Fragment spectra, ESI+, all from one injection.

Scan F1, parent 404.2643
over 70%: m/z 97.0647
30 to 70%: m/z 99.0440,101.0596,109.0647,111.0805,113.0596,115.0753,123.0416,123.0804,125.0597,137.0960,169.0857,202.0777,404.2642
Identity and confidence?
Tentative composition C20H38NO7+. Confidence 0.65. It comes off at 354 s.
Peak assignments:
- 97.0647: C6H9O+
- 99.0440: C5H7O2+
- 101.0596: C5H9O2+
- 109.0647: C7H9O+
- 111.0805: C7H11O+
- 113.0596: C6H9O2+
- 115.0753: C6H11O2+
- 125.0597: C7H9O2+
- 169.0857: C9H13O3+
- 404.2642: precursor

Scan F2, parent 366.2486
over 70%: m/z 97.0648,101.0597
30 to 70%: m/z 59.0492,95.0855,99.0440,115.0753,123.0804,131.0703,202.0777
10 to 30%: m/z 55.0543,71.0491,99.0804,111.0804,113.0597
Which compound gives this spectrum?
Likely formula C17H32O7 ([M+NH4]+, ion C17H36NO7+). Confidence 0.89. It comes off at 321 s.
Peak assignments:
- 55.0543: C4H7+
- 59.0492: C3H7O+
- 71.0491: C4H7O+
- 95.0855: C7H11+
- 97.0648: C6H9O+
- 99.0440: C5H7O2+
- 99.0804: C6H11O+
- 101.0597: C5H9O2+
- 111.0804: C7H11O+
- 113.0597: C6H9O2+
- 115.0753: C6H11O2+
- 131.0703: C6H11O3+

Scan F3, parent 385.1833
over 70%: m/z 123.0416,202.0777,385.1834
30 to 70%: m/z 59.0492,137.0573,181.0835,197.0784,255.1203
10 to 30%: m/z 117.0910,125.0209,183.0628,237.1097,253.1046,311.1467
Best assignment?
Likely formula C17H30O8 ([M+Na]+, ion C17H30NaO8+). A better scan would help confirm this. Confidence 0.82. It comes off at 349 s.
Peak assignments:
- 59.0492: C3H7O+
- 117.0910: C6H13O2+
- 123.0416: C5H8NaO2+
- 125.0209: C4H6NaO3+
- 137.0573: C6H10NaO2+
- 181.0835: C8H14NaO3+
- 183.0628: C7H12NaO4+
- 197.0784: C8H14NaO4+
- 237.1097: C11H18NaO4+
- 253.1046: C11H18NaO5+
- 255.1203: C11H20NaO5+
- 311.1467: C14H24NaO6+
- 385.1834: precursor

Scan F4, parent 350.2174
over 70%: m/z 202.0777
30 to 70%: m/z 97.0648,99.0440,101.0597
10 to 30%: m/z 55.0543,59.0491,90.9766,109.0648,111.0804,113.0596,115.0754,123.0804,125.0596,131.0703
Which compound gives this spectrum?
Likely formula C16H28O7 ([M+NH4]+, ion C16H32NO7+). Confidence 0.93. It comes off at 335 s.
Peak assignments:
- 55.0543: C4H7+
- 59.0491: C3H7O+
- 97.0648: C6H9O+
- 99.0440: C5H7O2+
- 101.0597: C5H9O2+
- 109.0648: C7H9O+
- 111.0804: C7H11O+
- 113.0596: C6H9O2+
- 115.0754: C6H11O2+
- 125.0596: C7H9O2+
- 131.0703: C6H11O3+

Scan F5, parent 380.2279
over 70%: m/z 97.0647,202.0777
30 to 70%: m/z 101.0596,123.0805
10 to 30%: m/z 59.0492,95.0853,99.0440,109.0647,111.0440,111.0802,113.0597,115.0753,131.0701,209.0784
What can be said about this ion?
Likely formula C17H30O8 ([M+NH4]+, ion C17H34NO8+). Confidence 0.89. It comes off at 332 s.
Peak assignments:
- 59.0492: C3H7O+
- 95.0853: C7H11+
- 97.0647: C6H9O+
- 99.0440: C5H7O2+
- 101.0596: C5H9O2+
- 109.0647: C7H9O+
- 111.0440: C6H7O2+
- 111.0802: C7H11O+
- 113.0597: C6H9O2+
- 115.0753: C6H11O2+
- 131.0701: C6H11O3+

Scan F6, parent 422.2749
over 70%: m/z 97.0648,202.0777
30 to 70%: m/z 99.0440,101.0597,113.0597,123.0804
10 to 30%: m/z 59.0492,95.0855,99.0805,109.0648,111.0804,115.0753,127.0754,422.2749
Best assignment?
Likely formula C20H36O8 ([M+NH4]+, ion C20H40NO8+). Confidence 0.93. It comes off at 351 s.
Peak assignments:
- 59.0492: C3H7O+
- 95.0855: C7H11+
- 97.0648: C6H9O+
- 99.0440: C5H7O2+
- 99.0805: C6H11O+
- 101.0597: C5H9O2+
- 109.0648: C7H9O+
- 111.0804: C7H11O+
- 113.0597: C6H9O2+
- 115.0753: C6H11O2+
- 127.0754: C7H11O2+
- 422.2749: precursor

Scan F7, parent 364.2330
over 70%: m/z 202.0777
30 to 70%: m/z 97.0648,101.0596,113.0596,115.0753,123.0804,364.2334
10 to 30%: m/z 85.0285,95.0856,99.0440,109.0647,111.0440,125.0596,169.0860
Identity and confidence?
Tentative composition C17H34NO7+. Confidence 0.62. It comes off at 327 s.
Peak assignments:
- 85.0285: C4H5O2+
- 95.0856: C7H11+
- 97.0648: C6H9O+
- 99.0440: C5H7O2+
- 101.0596: C5H9O2+
- 109.0647: C7H9O+
- 111.0440: C6H7O2+
- 113.0596: C6H9O2+
- 115.0753: C6H11O2+
- 125.0596: C7H9O2+
- 169.0860: C9H13O3+
- 364.2334: precursor

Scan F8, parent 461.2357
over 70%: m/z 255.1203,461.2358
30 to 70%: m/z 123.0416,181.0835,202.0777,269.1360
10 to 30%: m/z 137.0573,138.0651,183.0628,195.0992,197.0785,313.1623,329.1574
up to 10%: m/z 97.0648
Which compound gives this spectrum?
Tentative composition C20H38NaO10+. This ion alone may not settle the call. Confidence 0.72. It comes off at 358 s.
Peak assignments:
- 97.0648: C6H9O+
- 123.0416: C5H8NaO2+
- 137.0573: C6H10NaO2+
- 181.0835: C8H14NaO3+
- 183.0628: C7H12NaO4+
- 195.0992: C9H16NaO3+
- 197.0785: C8H14NaO4+
- 255.1203: C11H20NaO5+
- 269.1360: C12H22NaO5+
- 313.1623: C14H26NaO6+
- 329.1574: C14H26NaO7+
- 461.2358: precursor

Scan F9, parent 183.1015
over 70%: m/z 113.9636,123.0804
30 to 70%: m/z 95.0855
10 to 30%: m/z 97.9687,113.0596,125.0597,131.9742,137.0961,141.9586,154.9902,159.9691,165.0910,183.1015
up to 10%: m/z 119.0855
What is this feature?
Likely formula C10H14O3 ([M+H]+, ion C10H15O3+). It comes off at 334 s.

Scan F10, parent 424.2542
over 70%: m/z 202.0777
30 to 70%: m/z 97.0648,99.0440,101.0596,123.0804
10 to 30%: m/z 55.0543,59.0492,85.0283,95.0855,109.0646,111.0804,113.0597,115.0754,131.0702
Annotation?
Small ions: 131.0702 C6H11O3+, 115.0754 C6H11O2+, 113.0597 C6H9O2+, 111.0804 C7H11O+, 109.0646 C7H9O+, 101.0596 C5H9O2+, 99.0440 C5H7O2+, 97.0648 C6H9O+, 95.0855 C7H11+, 85.0283 C4H5O2+, 59.0492 C3H7O+, 55.0543 C4H7+. It comes off at 326 s.

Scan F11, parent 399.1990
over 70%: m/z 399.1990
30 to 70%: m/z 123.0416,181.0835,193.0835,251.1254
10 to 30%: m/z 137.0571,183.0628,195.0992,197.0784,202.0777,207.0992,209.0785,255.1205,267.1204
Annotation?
Likely formula C18H32O8 ([M+Na]+, ion C18H32NaO8+). Confidence 0.85. It comes off at 347 s.
Peak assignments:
- 123.0416: C5H8NaO2+
- 137.0571: C6H10NaO2+
- 181.0835: C8H14NaO3+
- 183.0628: C7H12NaO4+
- 193.0835: C9H14NaO3+
- 195.0992: C9H16NaO3+
- 197.0784: C8H14NaO4+
- 207.0992: C10H16NaO3+
- 209.0785: C9H14NaO4+
- 251.1254: C12H20NaO4+
- 255.1205: C11H20NaO5+
- 267.1204: C12H20NaO5+
- 399.1990: precursor

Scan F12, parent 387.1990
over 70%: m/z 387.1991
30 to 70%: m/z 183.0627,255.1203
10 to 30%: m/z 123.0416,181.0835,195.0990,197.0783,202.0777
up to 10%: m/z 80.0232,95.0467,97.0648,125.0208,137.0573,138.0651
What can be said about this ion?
Likely formula C17H32O8 ([M+Na]+, ion C17H32NaO8+). Confidence 0.77. It comes off at 328 s.
Peak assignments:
- 95.0467: C4H8NaO+
- 97.0648: C6H9O+
- 123.0416: C5H8NaO2+
- 125.0208: C4H6NaO3+
- 137.0573: C6H10NaO2+
- 181.0835: C8H14NaO3+
- 183.0627: C7H12NaO4+
- 195.0990: C9H16NaO3+
- 197.0783: C8H14NaO4+
- 255.1203: C11H20NaO5+
- 387.1991: precursor

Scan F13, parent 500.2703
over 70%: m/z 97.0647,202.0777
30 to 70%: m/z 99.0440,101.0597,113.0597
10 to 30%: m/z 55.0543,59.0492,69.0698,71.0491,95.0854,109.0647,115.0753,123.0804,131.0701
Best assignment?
Tentative composition C21H42NO12+. The call may need more than this one scan. Confidence 0.64. It comes off at 327 s.
Peak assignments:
- 55.0543: C4H7+
- 59.0492: C3H7O+
- 69.0698: C5H9+
- 71.0491: C4H7O+
- 95.0854: C7H11+
- 97.0647: C6H9O+
- 99.0440: C5H7O2+
- 101.0597: C5H9O2+
- 109.0647: C7H9O+
- 113.0597: C6H9O2+
- 115.0753: C6H11O2+
- 131.0701: C6H11O3+

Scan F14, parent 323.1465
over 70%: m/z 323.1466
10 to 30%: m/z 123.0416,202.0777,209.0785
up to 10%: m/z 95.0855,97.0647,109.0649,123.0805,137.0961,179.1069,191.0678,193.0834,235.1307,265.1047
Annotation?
Likely formula C15H24O6 ([M+Na]+, ion C15H24NaO6+). Confidence 0.77. It comes off at 350 s.
Peak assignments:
- 95.0855: C7H11+
- 97.0647: C6H9O+
- 109.0649: C7H9O+
- 123.0416: C5H8NaO2+
- 179.1069: C11H15O2+
- 191.0678: C9H12NaO3+
- 193.0834: C9H14NaO3+
- 209.0785: C9H14NaO4+
- 235.1307: C12H20NaO3+
- 265.1047: C12H18NaO5+
- 323.1466: precursor

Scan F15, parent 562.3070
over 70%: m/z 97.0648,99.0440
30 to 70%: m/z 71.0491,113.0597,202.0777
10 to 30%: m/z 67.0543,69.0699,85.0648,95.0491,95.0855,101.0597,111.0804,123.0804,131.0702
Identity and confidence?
Small ions: 131.0702 C6H11O3+, 113.0597 C6H9O2+, 111.0804 C7H11O+, 101.0597 C5H9O2+, 99.0440 C5H7O2+, 97.0648 C6H9O+, 95.0855 C7H11+, 95.0491 C6H7O+, 85.0648 C5H9O+, 71.0491 C4H7O+, 69.0699 C5H9+, 67.0543 C5H7+. Candidate ion formulas, none certain: C23H48NO14+ (93% of fragment height). It comes off at 328 s.

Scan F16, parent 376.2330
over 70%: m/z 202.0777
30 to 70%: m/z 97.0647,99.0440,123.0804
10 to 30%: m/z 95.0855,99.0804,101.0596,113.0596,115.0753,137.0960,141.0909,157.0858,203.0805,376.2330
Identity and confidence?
Likely formula C18H30O7 ([M+NH4]+, ion C18H34NO7+). Confidence 0.86. It comes off at 325 s.
Peak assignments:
- 95.0855: C7H11+
- 97.0647: C6H9O+
- 99.0440: C5H7O2+
- 99.0804: C6H11O+
- 101.0596: C5H9O2+
- 113.0596: C6H9O2+
- 115.0753: C6H11O2+
- 141.0909: C8H13O2+
- 157.0858: C8H13O3+
- 376.2330: precursor

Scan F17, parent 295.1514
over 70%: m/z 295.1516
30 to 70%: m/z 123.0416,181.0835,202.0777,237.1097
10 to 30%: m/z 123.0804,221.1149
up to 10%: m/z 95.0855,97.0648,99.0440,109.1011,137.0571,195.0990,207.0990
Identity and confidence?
Likely magnesium adduct ion: MgC16H24O2Na+. Confidence 0.56. It comes off at 328 s.

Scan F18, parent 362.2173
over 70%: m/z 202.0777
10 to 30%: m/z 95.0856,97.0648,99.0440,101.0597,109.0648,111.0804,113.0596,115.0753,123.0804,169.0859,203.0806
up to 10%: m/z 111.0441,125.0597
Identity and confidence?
Tentative composition C17H32NO7+. This ion alone may not settle the call. Confidence 0.88. It comes off at 325 s.
Peak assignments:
- 95.0856: C7H11+
- 97.0648: C6H9O+
- 99.0440: C5H7O2+
- 101.0597: C5H9O2+
- 109.0648: C7H9O+
- 111.0441: C6H7O2+
- 111.0804: C7H11O+
- 113.0596: C6H9O2+
- 115.0753: C6H11O2+
- 125.0597: C7H9O2+
- 169.0859: C9H13O3+

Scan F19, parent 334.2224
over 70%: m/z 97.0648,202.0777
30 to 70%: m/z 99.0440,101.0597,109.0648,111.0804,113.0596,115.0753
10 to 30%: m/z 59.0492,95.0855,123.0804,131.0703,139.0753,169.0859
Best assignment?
Likely formula C16H28O6 ([M+NH4]+, ion C16H32NO6+). Confidence 0.82. It comes off at 334 s.
Peak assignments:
- 59.0492: C3H7O+
- 95.0855: C7H11+
- 97.0648: C6H9O+
- 99.0440: C5H7O2+
- 101.0597: C5H9O2+
- 109.0648: C7H9O+
- 111.0804: C7H11O+
- 113.0596: C6H9O2+
- 115.0753: C6H11O2+
- 131.0703: C6H11O3+
- 139.0753: C8H11O2+
- 169.0859: C9H13O3+

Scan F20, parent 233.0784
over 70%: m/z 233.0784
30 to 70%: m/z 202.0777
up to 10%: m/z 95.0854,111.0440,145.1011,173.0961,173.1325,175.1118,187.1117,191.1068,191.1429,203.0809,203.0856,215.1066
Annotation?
Tentative composition C11H14NaO4+. A better scan would help confirm this. It comes off at 323 s.

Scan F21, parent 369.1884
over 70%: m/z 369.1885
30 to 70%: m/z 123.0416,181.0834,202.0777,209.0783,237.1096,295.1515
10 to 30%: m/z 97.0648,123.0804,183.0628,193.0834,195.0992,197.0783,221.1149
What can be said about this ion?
Likely formula C17H30O7 ([M+Na]+, ion C17H30NaO7+). Confidence 0.81. It comes off at 344 s.
Peak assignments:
- 97.0648: C6H9O+
- 123.0416: C5H8NaO2+
- 181.0834: C8H14NaO3+
- 183.0628: C7H12NaO4+
- 193.0834: C9H14NaO3+
- 195.0992: C9H16NaO3+
- 197.0783: C8H14NaO4+
- 209.0783: C9H14NaO4+
- 221.1149: C11H18NaO3+
- 237.1096: C11H18NaO4+
- 295.1515: C14H24NaO5+
- 369.1885: precursor

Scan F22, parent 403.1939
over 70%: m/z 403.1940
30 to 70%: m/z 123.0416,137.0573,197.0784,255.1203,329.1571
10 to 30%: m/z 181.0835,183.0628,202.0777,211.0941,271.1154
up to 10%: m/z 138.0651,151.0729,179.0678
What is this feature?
Tentative composition C17H32NaO9+. Confidence 0.64. It comes off at 344 s.
Peak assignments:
- 123.0416: C5H8NaO2+
- 137.0573: C6H10NaO2+
- 151.0729: C7H12NaO2+
- 179.0678: C8H12NaO3+
- 181.0835: C8H14NaO3+
- 183.0628: C7H12NaO4+
- 197.0784: C8H14NaO4+
- 211.0941: C9H16NaO4+
- 255.1203: C11H20NaO5+
- 271.1154: C11H20NaO6+
- 329.1571: C14H26NaO7+
- 403.1940: precursor

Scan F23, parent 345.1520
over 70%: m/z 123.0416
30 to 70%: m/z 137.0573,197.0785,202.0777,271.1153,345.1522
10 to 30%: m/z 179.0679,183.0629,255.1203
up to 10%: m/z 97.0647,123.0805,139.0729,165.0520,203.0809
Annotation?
Likely formula C14H26O8 ([M+Na]+, ion C14H26NaO8+). Confidence 0.76. It comes off at 325 s.
Peak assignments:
- 97.0647: C6H9O+
- 123.0416: C5H8NaO2+
- 137.0573: C6H10NaO2+
- 139.0729: C6H12NaO2+
- 165.0520: C7H10NaO3+
- 179.0679: C8H12NaO3+
- 183.0629: C7H12NaO4+
- 197.0785: C8H14NaO4+
- 255.1203: C11H20NaO5+
- 271.1153: C11H20NaO6+
- 345.1522: precursor

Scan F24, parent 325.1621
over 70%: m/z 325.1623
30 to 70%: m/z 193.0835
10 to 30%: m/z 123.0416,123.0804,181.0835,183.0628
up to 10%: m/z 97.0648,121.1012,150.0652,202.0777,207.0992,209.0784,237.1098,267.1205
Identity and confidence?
Likely formula C15H26O6 ([M+Na]+, ion C15H26NaO6+). Confidence 0.88. It comes off at 336 s.
Peak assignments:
- 97.0648: C6H9O+
- 123.0416: C5H8NaO2+
- 181.0835: C8H14NaO3+
- 183.0628: C7H12NaO4+
- 193.0835: C9H14NaO3+
- 207.0992: C10H16NaO3+
- 209.0784: C9H14NaO4+
- 237.1098: C11H18NaO4+
- 267.1205: C12H20NaO5+
- 325.1623: precursor

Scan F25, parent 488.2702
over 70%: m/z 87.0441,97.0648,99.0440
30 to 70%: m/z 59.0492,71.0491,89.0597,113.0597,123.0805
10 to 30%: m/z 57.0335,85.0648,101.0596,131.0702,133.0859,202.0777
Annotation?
Likely formula C20H38O12 ([M+NH4]+, ion C20H42NO12+). Confidence 0.76. It comes off at 329 s.
Peak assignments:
- 57.0335: C3H5O+
- 59.0492: C3H7O+
- 71.0491: C4H7O+
- 85.0648: C5H9O+
- 87.0441: C4H7O2+
- 89.0597: C4H9O2+
- 97.0648: C6H9O+
- 99.0440: C5H7O2+
- 101.0596: C5H9O2+
- 113.0597: C6H9O2+
- 131.0702: C6H11O3+
- 133.0859: C6H13O3+

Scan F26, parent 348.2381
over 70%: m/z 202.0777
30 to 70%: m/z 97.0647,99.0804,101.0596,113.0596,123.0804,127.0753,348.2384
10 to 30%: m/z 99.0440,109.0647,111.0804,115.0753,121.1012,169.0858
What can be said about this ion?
Likely formula C17H30O6 ([M+NH4]+, ion C17H34NO6+). Confidence 0.75. It comes off at 341 s.
Peak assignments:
- 97.0647: C6H9O+
- 99.0440: C5H7O2+
- 99.0804: C6H11O+
- 101.0596: C5H9O2+
- 109.0647: C7H9O+
- 111.0804: C7H11O+
- 113.0596: C6H9O2+
- 115.0753: C6H11O2+
- 127.0753: C7H11O2+
- 169.0858: C9H13O3+
- 348.2384: precursor

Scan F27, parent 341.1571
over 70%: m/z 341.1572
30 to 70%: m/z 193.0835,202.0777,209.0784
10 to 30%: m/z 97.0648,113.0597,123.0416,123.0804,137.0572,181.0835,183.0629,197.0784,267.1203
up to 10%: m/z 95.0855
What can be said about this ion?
Likely formula C15H26O7 ([M+Na]+, ion C15H26NaO7+). Confidence 0.81. It comes off at 356 s.
Peak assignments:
- 95.0855: C7H11+
- 97.0648: C6H9O+
- 113.0597: C6H9O2+
- 123.0416: C5H8NaO2+
- 137.0572: C6H10NaO2+
- 181.0835: C8H14NaO3+
- 183.0629: C7H12NaO4+
- 193.0835: C9H14NaO3+
- 197.0784: C8H14NaO4+
- 209.0784: C9H14NaO4+
- 267.1203: C12H20NaO5+
- 341.1572: precursor

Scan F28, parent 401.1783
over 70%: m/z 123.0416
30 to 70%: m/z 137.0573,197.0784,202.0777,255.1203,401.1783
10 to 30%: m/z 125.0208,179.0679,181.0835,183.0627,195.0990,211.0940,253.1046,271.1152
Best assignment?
Likely formula C17H30O9 ([M+Na]+, ion C17H30NaO9+). Confidence 0.84. It comes off at 343 s.
Peak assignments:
- 123.0416: C5H8NaO2+
- 125.0208: C4H6NaO3+
- 137.0573: C6H10NaO2+
- 179.0679: C8H12NaO3+
- 181.0835: C8H14NaO3+
- 183.0627: C7H12NaO4+
- 195.0990: C9H16NaO3+
- 197.0784: C8H14NaO4+
- 211.0940: C9H16NaO4+
- 253.1046: C11H18NaO5+
- 255.1203: C11H20NaO5+
- 271.1152: C11H20NaO6+
- 401.1783: precursor

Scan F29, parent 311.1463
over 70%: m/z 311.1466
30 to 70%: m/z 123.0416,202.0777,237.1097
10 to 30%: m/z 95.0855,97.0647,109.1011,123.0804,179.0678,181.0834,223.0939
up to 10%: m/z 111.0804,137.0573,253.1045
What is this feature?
Tentative composition C14H24NaO6+. Confidence 0.65. It comes off at 349 s.
Peak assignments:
- 95.0855: C7H11+
- 97.0647: C6H9O+
- 109.1011: C8H13+
- 111.0804: C7H11O+
- 123.0416: C5H8NaO2+
- 137.0573: C6H10NaO2+
- 179.0678: C8H12NaO3+
- 181.0834: C8H14NaO3+
- 223.0939: C10H16NaO4+
- 237.1097: C11H18NaO4+
- 253.1045: C11H18NaO5+
- 311.1466: precursor

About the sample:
Acquired on: Orbitrap Exploris 120
Run details: run type: blank; method: positive mode, MS2, Orbitrap Exploris 120
Project: DOM Interlab LCMS Study - Lab 19
MassIVE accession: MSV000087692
